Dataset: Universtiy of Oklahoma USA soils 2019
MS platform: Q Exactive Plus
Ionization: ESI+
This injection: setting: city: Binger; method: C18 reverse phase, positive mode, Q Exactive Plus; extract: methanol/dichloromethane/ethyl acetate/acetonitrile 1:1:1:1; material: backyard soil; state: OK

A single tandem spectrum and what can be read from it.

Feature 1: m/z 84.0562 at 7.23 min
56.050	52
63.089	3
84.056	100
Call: Ion formula probably C3H6N3+. This scan alone may not settle the call.
